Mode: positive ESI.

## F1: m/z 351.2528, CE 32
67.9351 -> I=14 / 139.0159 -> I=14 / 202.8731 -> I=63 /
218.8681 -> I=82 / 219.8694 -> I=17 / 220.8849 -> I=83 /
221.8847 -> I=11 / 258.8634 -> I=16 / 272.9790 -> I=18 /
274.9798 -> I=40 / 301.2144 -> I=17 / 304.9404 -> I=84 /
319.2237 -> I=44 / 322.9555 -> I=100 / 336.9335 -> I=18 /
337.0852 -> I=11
Composition C21H35O4+; not identified further. This scan alone may not settle the call. The spectrum may be mixed. Elutes at 795 s.

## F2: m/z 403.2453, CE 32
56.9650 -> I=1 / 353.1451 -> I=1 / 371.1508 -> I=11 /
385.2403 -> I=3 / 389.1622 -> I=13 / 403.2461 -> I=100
Composition C22H36NaO5+; not identified further. This scan alone may not settle the call. Elutes at 795 s.

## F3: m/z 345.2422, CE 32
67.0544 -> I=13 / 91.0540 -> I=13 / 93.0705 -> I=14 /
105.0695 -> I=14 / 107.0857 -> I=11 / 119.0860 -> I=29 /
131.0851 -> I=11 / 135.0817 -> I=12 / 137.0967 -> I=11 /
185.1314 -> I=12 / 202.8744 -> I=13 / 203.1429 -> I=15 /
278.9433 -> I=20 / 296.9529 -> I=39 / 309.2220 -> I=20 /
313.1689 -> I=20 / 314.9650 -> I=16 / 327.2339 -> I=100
Losses from the precursor: 2 H2O to 309.2220. Low-mass fragments fit 137.0967 C9H13O+, 131.0851 C10H11+, 119.0860 C9H11+, 107.0857 C8H11+, 105.0695 C8H9+, 93.0705 C7H9+, 91.0540 C7H7+, 67.0544 C5H7+. Elutes at 795 s.

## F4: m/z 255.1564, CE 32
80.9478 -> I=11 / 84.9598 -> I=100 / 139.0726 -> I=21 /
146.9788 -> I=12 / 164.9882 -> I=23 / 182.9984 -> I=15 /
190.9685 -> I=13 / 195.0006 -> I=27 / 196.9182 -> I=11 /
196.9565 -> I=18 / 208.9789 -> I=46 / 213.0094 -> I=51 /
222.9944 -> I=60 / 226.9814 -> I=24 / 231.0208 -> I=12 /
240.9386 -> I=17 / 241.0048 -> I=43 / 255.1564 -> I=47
No confident match or formula. The spectrum may be mixed. Elutes at 795 s.

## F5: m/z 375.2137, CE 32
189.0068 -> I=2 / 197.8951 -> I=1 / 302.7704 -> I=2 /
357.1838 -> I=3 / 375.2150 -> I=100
Composition C20H32NaO5+; not identified further. This scan alone may not settle the call. Elutes at 796 s.

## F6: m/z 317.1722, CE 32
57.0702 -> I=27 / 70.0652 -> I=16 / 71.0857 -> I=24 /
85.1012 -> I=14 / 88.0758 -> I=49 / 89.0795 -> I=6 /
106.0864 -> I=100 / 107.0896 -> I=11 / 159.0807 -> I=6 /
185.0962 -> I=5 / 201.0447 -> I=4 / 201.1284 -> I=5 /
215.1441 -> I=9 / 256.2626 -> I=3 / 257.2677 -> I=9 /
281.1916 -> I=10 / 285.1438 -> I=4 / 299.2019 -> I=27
Low-mass fragments fit 106.0864 C4H12NO2+, 88.0758 C4H10NO+, 85.1012 C6H13+, 71.0857 C5H11+, 70.0652 C4H8N+, 57.0702 C4H9+. Commonly read as 70.0652 (proline immonium), though other structures fit. The spectrum may be mixed. Elutes at 796 s.

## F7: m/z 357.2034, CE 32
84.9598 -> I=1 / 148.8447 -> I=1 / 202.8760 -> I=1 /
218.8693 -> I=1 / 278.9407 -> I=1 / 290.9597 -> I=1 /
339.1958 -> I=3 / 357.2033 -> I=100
Best ion formula, uncertain: C20H30NaO4+. This scan alone may not settle the call. Elutes at 796 s.

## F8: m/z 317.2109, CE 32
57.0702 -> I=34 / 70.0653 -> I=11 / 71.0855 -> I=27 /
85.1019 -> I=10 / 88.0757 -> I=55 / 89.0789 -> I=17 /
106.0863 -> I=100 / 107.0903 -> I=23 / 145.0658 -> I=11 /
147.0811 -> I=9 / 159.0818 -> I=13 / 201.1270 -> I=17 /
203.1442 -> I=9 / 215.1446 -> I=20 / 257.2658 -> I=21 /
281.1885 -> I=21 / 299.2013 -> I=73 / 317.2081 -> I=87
Losses from the precursor: H2O to 299.2013. Low-mass fragments fit 106.0863 C4H12NO2+, 88.0757 C4H10NO+, 71.0855 C5H11+, 70.0653 C4H8N+, 57.0702 C4H9+. The spectrum may be mixed. Elutes at 796 s.

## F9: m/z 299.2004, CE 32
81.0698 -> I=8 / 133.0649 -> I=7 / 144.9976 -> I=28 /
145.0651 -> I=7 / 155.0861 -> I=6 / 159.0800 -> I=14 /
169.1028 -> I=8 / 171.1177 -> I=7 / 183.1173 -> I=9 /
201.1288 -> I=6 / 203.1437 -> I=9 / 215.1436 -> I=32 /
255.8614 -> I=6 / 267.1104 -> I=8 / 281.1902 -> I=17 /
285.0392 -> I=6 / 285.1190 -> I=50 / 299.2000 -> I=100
Composition C20H27O2+; not identified further. This scan alone may not settle the call. Confidence 0.93. Elutes at 796 s.
Annotated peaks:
- 299.2000: C20H27O2+ precursor
- 281.1902: C20H25O+
- 215.1436: C15H19O+
- 203.1437: C14H19O+
- 183.1173: C14H15+
- 171.1177: C13H15+
- 159.0800: C11H11O+
- 155.0861: C12H11+
- 145.0651: C10H9O+
- 133.0649: C9H9O+
- 81.0698: C6H9+

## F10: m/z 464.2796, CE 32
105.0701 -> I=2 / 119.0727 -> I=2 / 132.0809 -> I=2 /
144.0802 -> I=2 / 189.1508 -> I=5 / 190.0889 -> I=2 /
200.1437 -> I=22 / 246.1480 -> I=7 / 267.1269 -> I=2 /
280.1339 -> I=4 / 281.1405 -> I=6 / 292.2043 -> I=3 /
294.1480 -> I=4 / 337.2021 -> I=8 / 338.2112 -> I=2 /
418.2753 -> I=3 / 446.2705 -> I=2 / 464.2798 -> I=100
Likely formula C29H37NO4 ([M+H]+, ion C29H38NO4+). Confidence 0.88. Elutes at 797 s.
Annotated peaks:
- 464.2798: C29H38NO4+ precursor
- 446.2705: C29H36NO3+
- 418.2753: C28H36NO2+
- 338.2112: C22H28NO2+
- 294.1480: C19H20NO2+
- 292.2043: C18H28O3+•
- 281.1405: C18H19NO2+•
- 280.1339: C18H18NO2+
- 246.1480: C15H20NO2+
- 200.1437: C14H18N+
- 189.1508: C13H19N+•
- 144.0802: C10H10N+
- 132.0809: C9H10N+
- 105.0701: C8H9+

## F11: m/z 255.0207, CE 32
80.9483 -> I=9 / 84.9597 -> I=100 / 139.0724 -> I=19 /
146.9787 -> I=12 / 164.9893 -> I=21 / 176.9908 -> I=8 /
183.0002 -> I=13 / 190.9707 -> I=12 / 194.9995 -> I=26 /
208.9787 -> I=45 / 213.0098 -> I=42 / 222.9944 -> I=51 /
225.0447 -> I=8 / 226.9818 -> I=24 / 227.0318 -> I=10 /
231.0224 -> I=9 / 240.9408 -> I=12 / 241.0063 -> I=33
Reads as calcium adduct ion (CaC6H15O6S+). Confidence 0.57. The spectrum may be mixed. Elutes at 797 s.

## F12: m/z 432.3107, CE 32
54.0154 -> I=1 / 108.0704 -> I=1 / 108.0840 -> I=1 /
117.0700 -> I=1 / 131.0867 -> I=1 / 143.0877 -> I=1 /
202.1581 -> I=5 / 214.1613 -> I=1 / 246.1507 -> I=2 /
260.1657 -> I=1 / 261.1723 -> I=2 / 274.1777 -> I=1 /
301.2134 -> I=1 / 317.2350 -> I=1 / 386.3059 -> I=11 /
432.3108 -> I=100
Composition C26H42NO4+; not identified further. This scan alone may not settle the call. Confidence 0.96. Elutes at 797 s.
Annotated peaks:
- 432.3108: C26H42NO4+ precursor
- 386.3059: C25H40NO2+
- 317.2350: C20H31NO2+•
- 261.1723: C16H23NO2+•
- 117.0700: C9H9+

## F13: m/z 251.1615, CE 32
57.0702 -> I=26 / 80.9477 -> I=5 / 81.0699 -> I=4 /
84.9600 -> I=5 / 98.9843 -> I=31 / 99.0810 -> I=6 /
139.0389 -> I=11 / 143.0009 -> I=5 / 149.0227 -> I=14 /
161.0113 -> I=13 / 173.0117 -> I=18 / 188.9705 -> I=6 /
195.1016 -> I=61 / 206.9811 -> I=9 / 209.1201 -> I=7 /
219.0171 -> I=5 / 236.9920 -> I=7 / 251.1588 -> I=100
Low-mass fragments fit 99.0810 C6H11O+, 81.0699 C6H9+, 57.0702 C4H9+. The spectrum may be mixed. Elutes at 798 s.

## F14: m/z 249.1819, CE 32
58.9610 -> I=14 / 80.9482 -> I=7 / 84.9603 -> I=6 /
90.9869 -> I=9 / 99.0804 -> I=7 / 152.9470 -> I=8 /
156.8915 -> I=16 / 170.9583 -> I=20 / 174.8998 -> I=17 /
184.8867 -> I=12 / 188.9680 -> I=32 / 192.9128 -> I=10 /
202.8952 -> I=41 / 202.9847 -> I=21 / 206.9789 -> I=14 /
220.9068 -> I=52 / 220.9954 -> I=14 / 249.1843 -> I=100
Reads as inorganic or metal-containing ion. Confidence 0.80. The spectrum may be mixed. Elutes at 798 s.

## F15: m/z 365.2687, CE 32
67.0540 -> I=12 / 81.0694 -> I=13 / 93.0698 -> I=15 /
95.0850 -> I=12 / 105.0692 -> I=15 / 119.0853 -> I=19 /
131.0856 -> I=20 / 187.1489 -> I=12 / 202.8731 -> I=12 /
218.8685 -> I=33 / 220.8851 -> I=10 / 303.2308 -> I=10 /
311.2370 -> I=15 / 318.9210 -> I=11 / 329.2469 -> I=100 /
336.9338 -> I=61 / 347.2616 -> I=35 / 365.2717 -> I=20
[M+H-H2O]+ of C22H38O5; a weak lead is 7(RS)-7-F2t-dihomo-IsoP (LMFA03110363), CCCCCC=CCC1C(O)CC(O)C1C=CC(O)CCCCCC(=O)O or something close to it. Confidence 0.53. Elutes at 799 s.
Annotated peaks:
- 365.2717: C22H37O4+ precursor
- 329.2469: C22H33O2+
- 311.2370: C22H31O+
- 187.1489: C14H19+
- 131.0856: C10H11+
- 119.0853: C9H11+
- 105.0692: C8H9+
- 95.0850: C7H11+
- 93.0698: C7H9+
- 81.0694: C6H9+
- 67.0540: C5H7+

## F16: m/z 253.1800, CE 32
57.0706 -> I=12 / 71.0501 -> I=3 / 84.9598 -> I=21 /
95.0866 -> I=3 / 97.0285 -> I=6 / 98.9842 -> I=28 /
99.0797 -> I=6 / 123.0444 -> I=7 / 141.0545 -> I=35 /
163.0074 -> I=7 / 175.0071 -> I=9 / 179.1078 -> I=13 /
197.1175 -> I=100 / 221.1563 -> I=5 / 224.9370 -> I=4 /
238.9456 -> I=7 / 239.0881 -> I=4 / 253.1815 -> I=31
Best ion formula, uncertain: C15H25O3+. Confidence 0.66. The spectrum may be mixed. Elutes at 799 s.
Annotated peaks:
- 253.1815: C15H25O3+ precursor
- 197.1175: C11H17O3+
- 141.0545: C7H9O3+
- 123.0444: C7H7O2+
- 99.0797: C6H11O+
- 97.0285: C5H5O2+
- 57.0706: C4H9+

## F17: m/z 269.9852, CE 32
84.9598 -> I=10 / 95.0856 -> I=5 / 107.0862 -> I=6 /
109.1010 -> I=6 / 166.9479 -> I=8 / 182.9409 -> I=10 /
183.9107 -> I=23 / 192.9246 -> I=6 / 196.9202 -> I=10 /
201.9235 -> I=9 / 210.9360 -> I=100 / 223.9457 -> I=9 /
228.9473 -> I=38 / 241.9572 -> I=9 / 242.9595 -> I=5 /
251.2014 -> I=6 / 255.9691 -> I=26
Reads as inorganic or metal-containing ion. Confidence 0.80. Elutes at 799 s.

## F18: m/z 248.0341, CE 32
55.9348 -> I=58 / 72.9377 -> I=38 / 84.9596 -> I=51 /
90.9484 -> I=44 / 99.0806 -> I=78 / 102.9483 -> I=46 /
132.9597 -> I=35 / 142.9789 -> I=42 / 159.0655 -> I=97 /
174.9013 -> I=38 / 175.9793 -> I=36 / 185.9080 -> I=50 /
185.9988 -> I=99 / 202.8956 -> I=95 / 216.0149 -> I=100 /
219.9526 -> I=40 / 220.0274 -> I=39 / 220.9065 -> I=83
Reads as inorganic or metal-containing ion. Confidence 0.80. Elutes at 799 s.

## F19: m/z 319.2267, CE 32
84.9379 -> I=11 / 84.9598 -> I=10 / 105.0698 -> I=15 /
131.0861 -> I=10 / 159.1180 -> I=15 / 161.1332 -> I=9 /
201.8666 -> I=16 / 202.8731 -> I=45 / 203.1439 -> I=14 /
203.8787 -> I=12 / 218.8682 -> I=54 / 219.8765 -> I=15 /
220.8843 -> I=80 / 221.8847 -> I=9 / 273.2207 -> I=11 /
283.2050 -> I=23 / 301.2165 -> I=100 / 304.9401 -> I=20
Losses from the precursor: H2O to 301.2165, 2 H2O to 283.2050, CH2O2 to 273.2207. Low-mass fragments fit 161.1332 C12H17+, 131.0861 C10H11+, 105.0698 C8H9+. Elutes at 800 s.

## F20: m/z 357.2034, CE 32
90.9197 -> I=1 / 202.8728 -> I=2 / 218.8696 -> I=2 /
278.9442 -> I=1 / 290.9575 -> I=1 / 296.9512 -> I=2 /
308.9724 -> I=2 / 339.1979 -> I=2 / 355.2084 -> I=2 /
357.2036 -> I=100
Best ion formula, uncertain: C20H30NaO4+. This scan alone may not settle the call. Elutes at 800 s.

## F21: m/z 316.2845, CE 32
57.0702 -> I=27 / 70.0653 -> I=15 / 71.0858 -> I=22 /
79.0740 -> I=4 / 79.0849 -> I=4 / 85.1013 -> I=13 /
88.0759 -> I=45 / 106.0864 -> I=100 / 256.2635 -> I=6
Likely formula C18H37NO3 ([M+H]+, ion C18H38NO3+). Confidence 0.70. The spectrum may be mixed. Elutes at 800 s.
Annotated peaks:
- 256.2635: C16H34NO+
- 106.0864: C4H12NO2+
- 88.0759: C4H10NO+
- 85.1013: C6H13+
- 71.0858: C5H11+
- 70.0653: C4H8N+
- 57.0702: C4H9+
Candidates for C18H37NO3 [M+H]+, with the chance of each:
- N,N-bis(2-hydroxyethyl)tetradecanamide, CCCCCCCCCCCCCC(=O)N(CCO)CCO: 25%
- not listed: 75%

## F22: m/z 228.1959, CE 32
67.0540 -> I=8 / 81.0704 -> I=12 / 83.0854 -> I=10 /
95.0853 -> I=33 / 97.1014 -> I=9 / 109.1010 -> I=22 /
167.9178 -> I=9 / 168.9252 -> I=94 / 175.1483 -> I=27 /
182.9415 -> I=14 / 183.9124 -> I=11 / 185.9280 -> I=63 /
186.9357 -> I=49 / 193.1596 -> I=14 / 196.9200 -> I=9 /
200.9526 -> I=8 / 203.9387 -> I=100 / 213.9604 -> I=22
Composition C13H26NO2+; not identified further. This scan alone may not settle the call. Some main peaks are unassigned, so the spectrum may be mixed. The spectrum may be mixed. Elutes at 800 s.

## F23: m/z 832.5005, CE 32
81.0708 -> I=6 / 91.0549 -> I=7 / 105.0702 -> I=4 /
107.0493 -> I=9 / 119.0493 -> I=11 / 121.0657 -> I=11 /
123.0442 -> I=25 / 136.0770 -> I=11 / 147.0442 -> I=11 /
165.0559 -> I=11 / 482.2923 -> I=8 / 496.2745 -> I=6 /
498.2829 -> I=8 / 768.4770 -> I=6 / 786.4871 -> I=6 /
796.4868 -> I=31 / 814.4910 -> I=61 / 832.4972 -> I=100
Losses from the precursor: H2O to 814.4910. Low-mass fragments fit 123.0442 C7H7O2+, 107.0493 C7H7O+, 105.0702 C8H9+. Elutes at 800 s.

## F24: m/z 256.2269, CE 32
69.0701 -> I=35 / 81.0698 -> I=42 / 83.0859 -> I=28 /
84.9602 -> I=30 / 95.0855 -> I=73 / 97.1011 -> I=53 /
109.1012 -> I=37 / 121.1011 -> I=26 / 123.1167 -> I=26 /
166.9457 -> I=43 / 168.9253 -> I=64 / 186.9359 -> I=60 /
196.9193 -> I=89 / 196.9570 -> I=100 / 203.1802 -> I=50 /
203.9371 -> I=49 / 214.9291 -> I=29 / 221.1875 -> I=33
Best ion formula, uncertain: C15H30NO2+. Some main peaks are unassigned, so the spectrum may be mixed. Elutes at 801 s.

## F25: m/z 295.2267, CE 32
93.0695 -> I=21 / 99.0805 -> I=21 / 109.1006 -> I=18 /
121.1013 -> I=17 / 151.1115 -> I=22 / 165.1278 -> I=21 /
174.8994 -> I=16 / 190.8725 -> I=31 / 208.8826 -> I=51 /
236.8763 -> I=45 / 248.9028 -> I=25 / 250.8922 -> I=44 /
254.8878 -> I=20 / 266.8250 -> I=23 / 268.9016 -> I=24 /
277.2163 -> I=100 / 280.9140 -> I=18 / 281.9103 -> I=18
Losses from the precursor: H2O to 277.2163. Low-mass fragments fit 165.1278 C11H17O+, 151.1115 C10H15O+, 121.1013 C9H13+, 99.0805 C6H11O+, 93.0695 C7H9+. Elutes at 801 s.

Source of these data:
Organism or sample type: Homo sapiens
Acquired on: Thermo Q Exactive HF-X Orbitrap
Preparation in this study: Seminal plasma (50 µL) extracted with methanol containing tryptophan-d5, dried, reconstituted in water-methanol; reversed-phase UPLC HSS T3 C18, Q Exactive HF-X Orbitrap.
Material: seminal plasma
Birth outcome: Live birth
Clinical group: normal semen quality
Sample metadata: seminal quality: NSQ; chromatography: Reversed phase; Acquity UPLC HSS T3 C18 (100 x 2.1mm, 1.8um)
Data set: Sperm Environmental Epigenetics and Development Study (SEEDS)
